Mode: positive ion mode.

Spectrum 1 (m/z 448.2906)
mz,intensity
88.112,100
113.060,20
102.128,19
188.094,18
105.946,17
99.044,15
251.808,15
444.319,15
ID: Formula candidates: C22H42NO8+ (59% of fragment height). If C22H42NO8+: main product ions: 113.060 C6H9O2+, 99.044 C5H7O2+. The spectrum may be mixed. It comes off at 1.6 min. Energy setting: 30.

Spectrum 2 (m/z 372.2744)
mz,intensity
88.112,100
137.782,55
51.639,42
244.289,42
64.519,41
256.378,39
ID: Ion formula probably C20H38NO5+. A better scan would help confirm this. Some main peaks are unassigned, so the spectrum may be mixed. The spectrum may be mixed. It comes off at 1.6 min. Energy setting: 30.

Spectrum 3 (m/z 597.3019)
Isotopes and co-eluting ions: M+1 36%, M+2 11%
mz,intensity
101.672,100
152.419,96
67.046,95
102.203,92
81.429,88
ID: Ion formula probably C29H45N2O11+. Another ion of the same compound would help confirm this. Some main peaks are unassigned, so the spectrum may be mixed. It comes off at 1.6 min. Energy setting: 30.

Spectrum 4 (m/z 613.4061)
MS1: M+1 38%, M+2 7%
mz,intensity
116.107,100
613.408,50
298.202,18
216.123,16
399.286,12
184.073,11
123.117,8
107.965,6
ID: Ion C32H57N2O9+, likely [M+H]+ of C32H56N2O9; structure open. A better scan would help confirm this. It comes off at 1.6 min. Energy setting: 30.
Annotated peaks: 116.107: C6H14NO+ | 123.117: C9H15+ | 184.073: C9H12O4+• | 216.123: C10H18NO4+ | 613.408: precursor

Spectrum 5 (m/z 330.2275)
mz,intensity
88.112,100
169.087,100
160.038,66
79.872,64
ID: Ion formula C17H32NO5+; adduct and structure open. A better scan would help confirm this. The spectrum may be mixed. It comes off at 1.6 min. Energy setting: 30.
Annotated peaks: 88.112: C5H14N+ | 169.087: C9H13O3+

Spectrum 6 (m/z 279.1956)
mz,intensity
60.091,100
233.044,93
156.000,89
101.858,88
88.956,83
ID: Ion formula probably C17H27O3+. A better scan would help confirm this. Some main peaks are unassigned, so the spectrum may be mixed. The spectrum may be mixed. It comes off at 1.6 min. Energy setting: 30.

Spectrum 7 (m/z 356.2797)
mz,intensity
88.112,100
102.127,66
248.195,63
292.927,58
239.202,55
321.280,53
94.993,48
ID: Ion formula probably C20H38NO4+. A better scan would help confirm this. Some main peaks are unassigned, so the spectrum may be mixed. The spectrum may be mixed. It comes off at 1.6 min. Energy setting: 30.

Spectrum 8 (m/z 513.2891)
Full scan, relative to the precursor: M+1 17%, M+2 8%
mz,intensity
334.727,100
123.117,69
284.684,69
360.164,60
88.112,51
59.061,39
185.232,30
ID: Ion formula probably C26H42NO9+. The selected precursor is its M+1 isotope peak. It comes off at 1.6 min. Energy setting: 30.

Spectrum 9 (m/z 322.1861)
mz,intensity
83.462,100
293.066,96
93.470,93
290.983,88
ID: Ion formula probably C14H28NO7+. Another ion of the same compound would help confirm this. Some main peaks are unassigned, so the spectrum may be mixed. The spectrum may be mixed. It comes off at 1.6 min. Energy setting: 30.

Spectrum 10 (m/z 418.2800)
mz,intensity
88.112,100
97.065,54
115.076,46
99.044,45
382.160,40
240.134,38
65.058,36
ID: Ion formula C21H40NO7+; adduct and structure open. A better scan would help confirm this. The spectrum may be mixed. It comes off at 1.6 min. Energy setting: 30.
Annotated peaks: 88.112: C5H14N+ | 97.065: C6H9O+ | 99.044: C5H7O2+ | 115.076: C6H11O2+

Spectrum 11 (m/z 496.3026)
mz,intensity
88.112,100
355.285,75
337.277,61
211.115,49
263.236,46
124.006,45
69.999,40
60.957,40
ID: Ion formula probably C23H47NO8P+. A better scan would help confirm this. The spectrum may be mixed. It comes off at 1.6 min. Energy setting: 30.

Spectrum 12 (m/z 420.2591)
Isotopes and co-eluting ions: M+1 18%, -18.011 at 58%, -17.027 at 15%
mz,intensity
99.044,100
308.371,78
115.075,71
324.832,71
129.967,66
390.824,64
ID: Ion formula probably C20H38NO8+. A better scan would help confirm this. Some main peaks are unassigned, so the spectrum may be mixed. It comes off at 1.6 min. Energy setting: 30.

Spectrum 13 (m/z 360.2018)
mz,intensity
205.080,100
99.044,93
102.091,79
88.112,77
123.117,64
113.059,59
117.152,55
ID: Ion formula probably C17H30NO7+. A better scan would help confirm this. The spectrum may be mixed. It comes off at 1.6 min. Energy setting: 30.
Annotated peaks: 88.112: C5H14N+ | 99.044: C5H7O2+ | 102.091: C5H12NO+ | 113.059: C6H9O2+ | 123.117: C9H15+

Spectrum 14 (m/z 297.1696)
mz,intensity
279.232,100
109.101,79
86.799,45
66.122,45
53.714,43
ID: Ion formula probably C16H25O5+. Another ion of the same compound would help confirm this. Some main peaks are unassigned, so the spectrum may be mixed. The spectrum may be mixed. It comes off at 1.6 min. Energy setting: 30.

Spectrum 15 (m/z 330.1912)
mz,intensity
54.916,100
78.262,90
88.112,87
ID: Ion formula probably C16H28NO6+. A better scan would help confirm this. Some main peaks are unassigned, so the spectrum may be mixed. The spectrum may be mixed. It comes off at 1.6 min. Energy setting: 30.

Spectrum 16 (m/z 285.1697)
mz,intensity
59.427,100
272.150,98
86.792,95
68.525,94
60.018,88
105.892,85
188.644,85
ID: Ion formula probably C15H25O5+. A better scan would help confirm this. Some main peaks are unassigned, so the spectrum may be mixed. The spectrum may be mixed. It comes off at 1.6 min. Energy setting: 30.

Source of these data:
Source: Caenorhabditis elegans
MS platform: Thermo Orbitrap ID-X Tribrid
Material: whole worms (day 1 adults)
Method: positive mode lipidomics, C18
Medium: NGM plates with OP50, 51 mM NaCl
Time: day 1 adult
Genotype: osm-8(dr170) mutant
Run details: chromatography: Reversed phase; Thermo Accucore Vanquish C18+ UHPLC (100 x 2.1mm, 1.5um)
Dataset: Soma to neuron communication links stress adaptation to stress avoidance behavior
